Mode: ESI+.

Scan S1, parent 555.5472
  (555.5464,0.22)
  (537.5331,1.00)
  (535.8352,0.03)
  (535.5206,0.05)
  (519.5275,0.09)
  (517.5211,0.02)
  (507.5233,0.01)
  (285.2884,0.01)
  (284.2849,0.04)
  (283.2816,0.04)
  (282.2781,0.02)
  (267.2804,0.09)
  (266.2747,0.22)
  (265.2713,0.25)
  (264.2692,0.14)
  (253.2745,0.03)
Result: Tentative formulas, best first: C34H71N2O3+ 0.84. If right, neutral C34H70N2O3, [M+H]+. Under C34H71N2O3+: fragment formulas: 537.5331 C34H69N2O2+, 519.5275 C34H67N2O+, 264.2692 C18H34N+. RT = 7.1 min

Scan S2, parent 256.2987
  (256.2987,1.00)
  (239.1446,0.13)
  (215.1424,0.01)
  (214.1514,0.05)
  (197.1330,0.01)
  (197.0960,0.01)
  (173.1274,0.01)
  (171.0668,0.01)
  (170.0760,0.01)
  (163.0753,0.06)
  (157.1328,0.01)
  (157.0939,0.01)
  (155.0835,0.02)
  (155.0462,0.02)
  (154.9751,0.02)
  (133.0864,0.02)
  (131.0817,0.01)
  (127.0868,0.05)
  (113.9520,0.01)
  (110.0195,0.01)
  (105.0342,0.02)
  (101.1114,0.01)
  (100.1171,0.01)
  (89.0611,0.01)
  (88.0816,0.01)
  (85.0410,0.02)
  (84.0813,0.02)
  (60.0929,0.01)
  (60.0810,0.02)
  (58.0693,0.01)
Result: Small ions: 60.0810 C3H10N+. RT = 8.0 min

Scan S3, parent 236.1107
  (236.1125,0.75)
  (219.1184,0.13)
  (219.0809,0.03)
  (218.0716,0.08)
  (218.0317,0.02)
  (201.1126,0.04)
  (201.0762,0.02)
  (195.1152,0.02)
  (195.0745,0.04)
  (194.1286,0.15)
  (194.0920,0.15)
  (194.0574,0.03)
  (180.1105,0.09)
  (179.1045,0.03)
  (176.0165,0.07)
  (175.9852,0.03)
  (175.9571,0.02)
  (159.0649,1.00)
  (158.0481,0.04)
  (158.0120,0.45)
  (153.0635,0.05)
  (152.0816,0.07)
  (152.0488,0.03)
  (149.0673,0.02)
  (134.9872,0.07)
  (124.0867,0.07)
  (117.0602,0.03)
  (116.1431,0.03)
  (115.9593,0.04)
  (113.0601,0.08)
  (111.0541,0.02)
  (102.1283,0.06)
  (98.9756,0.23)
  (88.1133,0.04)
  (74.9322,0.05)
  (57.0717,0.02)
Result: Likely triacetin, CC(=O)OCC(COC(C)=O)OC(C)=O or a close isomer (C9H14O6, [M+NH4]+). RT = 17.1 min

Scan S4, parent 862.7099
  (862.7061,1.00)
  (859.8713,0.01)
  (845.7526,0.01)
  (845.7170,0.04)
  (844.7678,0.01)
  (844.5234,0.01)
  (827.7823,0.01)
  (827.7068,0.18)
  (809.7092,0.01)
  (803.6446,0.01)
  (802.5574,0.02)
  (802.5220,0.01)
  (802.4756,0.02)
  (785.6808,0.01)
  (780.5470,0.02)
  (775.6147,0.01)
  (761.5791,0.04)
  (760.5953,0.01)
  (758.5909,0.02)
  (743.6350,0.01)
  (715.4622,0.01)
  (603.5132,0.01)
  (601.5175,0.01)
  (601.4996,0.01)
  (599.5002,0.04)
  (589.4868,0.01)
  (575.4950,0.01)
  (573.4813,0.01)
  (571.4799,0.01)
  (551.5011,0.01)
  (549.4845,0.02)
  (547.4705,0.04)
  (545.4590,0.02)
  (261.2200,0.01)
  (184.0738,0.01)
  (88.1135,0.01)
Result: Ion formula probably C50H97NNaO8+. This ion alone may not settle the call. RT = 8.8 min

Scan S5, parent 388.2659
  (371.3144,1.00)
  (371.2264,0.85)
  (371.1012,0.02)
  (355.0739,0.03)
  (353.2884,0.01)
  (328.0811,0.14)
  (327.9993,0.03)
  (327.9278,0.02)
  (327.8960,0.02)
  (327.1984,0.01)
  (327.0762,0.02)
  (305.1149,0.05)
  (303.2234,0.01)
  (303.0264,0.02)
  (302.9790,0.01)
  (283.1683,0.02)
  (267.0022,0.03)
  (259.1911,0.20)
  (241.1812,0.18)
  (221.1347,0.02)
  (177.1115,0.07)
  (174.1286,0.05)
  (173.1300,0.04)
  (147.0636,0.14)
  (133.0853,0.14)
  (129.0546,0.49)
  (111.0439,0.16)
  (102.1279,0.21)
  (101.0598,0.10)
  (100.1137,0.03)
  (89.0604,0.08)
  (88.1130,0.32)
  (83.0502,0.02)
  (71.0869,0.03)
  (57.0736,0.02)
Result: Small ions: 102.1279 C6H16N+, 89.0604 C4H9O2+, 88.1130 C5H14N+. RT = 12.8 min

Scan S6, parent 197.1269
  (197.1291,1.00) = C10H17N2O2+ (precursor)
  (180.0970,0.02)
  (155.9779,0.16)
  (155.1220,0.08)
  (155.0970,0.09)
  (155.0823,0.54) = C7H11N2O2+ loss of C3H6
  (141.0884,0.06)
  (138.0914,0.03) = C8H12NO+ loss of C2H5NO
  (137.1089,0.09)
  (114.9593,0.10)
  (113.9493,0.12)
  (113.0729,0.06)
  (113.0683,0.03)
  (113.0345,0.58) = C4H5N2O2+ loss of C6H12
  (112.0765,0.06) = C6H10NO+ loss of C4H7NO
  (112.0541,0.05)
  (107.0831,0.05)
  (97.0673,0.02)
  (96.0438,0.08) = C5H6NO+
  (86.0973,0.01)
  (84.0793,0.01)
  (69.0346,0.02)
  (58.0743,0.02)
Result: Ion formula probably C10H17N2O2+. A better scan would help confirm this. (p = 0.76). RT = 8.5 min.
Ranked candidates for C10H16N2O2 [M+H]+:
  1,3-dipropylpyrimidine-2,4-dione, CCCn1ccc(=O)n(CCC)c1=O, p=13%
  none of these, p=87%

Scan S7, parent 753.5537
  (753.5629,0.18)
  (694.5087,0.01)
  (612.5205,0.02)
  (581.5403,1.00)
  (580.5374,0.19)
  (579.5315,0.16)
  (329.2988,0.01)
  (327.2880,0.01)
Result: Ion formula probably C40H80O10P+. RT = 6.4 min

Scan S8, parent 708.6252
  (708.6307,1.00) = C47H82NO3+ (precursor)
  (691.7159,0.15)
  (691.6807,0.06)
  (691.5896,0.02)
  (691.4705,0.05)
  (691.4456,0.03)
  (691.4214,0.02)
  (673.6563,0.16)
  (673.6255,0.02)
  (673.5982,0.10)
  (673.5706,0.07)
  (667.2354,0.05)
  (663.4502,0.05)
  (607.3923,0.02)
  (593.5979,0.03)
  (593.5377,0.02)
  (593.5120,0.03)
  (423.3344,0.02)
  (387.3615,0.09) = C27H47O+
  (371.3770,0.05)
  (370.3482,0.09) = C26H44N+
  (369.3522,0.94) = C27H45+
  (369.3222,0.02)
  (368.1609,0.03)
  (287.2660,0.03)
  (265.2458,0.01)
  (257.2322,0.02)
  (257.2163,0.01)
  (243.2155,0.08)
  (217.2004,0.03)
  (215.1809,0.05)
  (203.1806,0.06) = C15H23+
  (201.1672,0.02)
  (161.1375,0.04)
  (147.1121,0.02)
  (88.1141,0.10)
Result: Ion formula probably C47H82NO3+. (p = 0.59). RT = 9.8 min

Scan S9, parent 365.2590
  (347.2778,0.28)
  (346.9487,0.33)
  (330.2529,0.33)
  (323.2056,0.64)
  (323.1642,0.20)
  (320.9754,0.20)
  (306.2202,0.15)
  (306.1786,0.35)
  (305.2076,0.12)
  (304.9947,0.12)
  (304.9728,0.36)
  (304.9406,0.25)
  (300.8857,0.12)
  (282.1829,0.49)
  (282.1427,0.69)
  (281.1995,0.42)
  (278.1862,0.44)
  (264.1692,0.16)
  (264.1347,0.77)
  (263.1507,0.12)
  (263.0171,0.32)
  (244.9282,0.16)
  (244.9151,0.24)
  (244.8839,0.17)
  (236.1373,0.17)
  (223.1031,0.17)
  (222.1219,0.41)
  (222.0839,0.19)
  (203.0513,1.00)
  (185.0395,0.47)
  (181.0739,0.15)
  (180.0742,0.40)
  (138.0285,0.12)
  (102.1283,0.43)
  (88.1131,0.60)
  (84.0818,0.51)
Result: Small ions: 102.1283 C6H16N+, 84.0818 C5H10N+. Possible markers: 84.0818 (lysine or pipecolate immonium). RT = 11.8 min

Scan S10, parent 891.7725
  (874.7945,0.06)
  (618.5515,0.42)
  (617.5482,0.18)
  (606.5521,0.11)
  (605.5521,0.05) = C39H73O4+
  (604.5370,0.50)
  (603.5327,0.23)
  (594.5525,0.19)
  (593.5482,0.09)
  (592.5370,1.00)
  (591.5331,0.50)
  (590.5197,0.25)
  (589.5159,0.13)
  (578.5206,0.39)
  (577.5170,0.21)
  (576.5038,0.04)
  (575.4991,0.02)
Result: Ion formula probably C57H104NaO5+. RT = 10.7 min

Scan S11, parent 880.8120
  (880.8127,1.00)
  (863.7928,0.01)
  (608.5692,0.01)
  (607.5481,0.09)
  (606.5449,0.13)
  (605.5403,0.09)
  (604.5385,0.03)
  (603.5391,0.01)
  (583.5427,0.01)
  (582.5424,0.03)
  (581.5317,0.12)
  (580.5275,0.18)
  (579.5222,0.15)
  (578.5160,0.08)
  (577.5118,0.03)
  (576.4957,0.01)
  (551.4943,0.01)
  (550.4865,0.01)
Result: Ion formula probably C55H108NO6+. The selected precursor is its M+2 isotope peak. (p = 0.60). RT = 10.6 min

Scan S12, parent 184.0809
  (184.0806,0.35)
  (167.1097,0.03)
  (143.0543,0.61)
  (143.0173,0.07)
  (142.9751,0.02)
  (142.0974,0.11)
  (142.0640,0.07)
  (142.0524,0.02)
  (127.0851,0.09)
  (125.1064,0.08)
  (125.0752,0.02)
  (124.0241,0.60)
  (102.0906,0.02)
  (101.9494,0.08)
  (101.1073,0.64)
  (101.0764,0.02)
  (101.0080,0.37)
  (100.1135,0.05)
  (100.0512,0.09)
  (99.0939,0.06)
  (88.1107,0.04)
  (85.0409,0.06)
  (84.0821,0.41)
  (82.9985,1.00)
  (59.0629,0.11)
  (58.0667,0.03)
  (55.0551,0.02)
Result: Not annotated. RT = 19.5 min

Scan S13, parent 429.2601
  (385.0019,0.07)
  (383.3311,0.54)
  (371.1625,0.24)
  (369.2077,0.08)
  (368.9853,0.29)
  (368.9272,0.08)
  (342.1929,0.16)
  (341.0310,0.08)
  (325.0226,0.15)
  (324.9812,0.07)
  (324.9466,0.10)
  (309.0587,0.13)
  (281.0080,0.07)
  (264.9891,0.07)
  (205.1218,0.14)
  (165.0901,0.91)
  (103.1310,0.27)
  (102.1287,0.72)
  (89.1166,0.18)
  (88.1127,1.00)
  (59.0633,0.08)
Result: Small ions: 102.1287 C6H16N+, 88.1127 C5H14N+. RT = 16.7 min

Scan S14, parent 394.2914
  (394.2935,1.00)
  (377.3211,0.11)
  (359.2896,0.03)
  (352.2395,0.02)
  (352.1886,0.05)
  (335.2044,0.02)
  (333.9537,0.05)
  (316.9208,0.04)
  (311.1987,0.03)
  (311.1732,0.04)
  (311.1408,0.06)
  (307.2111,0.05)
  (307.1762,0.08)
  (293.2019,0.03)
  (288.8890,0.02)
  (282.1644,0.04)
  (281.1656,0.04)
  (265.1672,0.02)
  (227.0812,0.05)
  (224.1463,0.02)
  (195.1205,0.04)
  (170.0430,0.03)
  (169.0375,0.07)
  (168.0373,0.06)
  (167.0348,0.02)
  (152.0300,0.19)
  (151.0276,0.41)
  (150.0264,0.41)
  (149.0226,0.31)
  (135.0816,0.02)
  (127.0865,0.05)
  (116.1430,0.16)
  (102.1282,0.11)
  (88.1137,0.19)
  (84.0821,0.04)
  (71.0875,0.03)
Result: Small ions: 116.1430 C7H18N+, 102.1282 C6H16N+. RT = 13.1 min

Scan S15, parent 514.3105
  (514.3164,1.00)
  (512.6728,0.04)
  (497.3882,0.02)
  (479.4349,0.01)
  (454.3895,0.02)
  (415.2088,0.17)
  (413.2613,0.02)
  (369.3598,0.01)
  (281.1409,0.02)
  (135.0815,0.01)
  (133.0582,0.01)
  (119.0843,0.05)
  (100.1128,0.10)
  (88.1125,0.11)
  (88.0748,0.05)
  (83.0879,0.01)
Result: Small ions: 135.0815 C9H11O+, 100.1128 C6H14N+, 88.1125 C5H14N+, 88.0748 C4H10NO+. RT = 5.5 min

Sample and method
Run type: pooled QC
Method: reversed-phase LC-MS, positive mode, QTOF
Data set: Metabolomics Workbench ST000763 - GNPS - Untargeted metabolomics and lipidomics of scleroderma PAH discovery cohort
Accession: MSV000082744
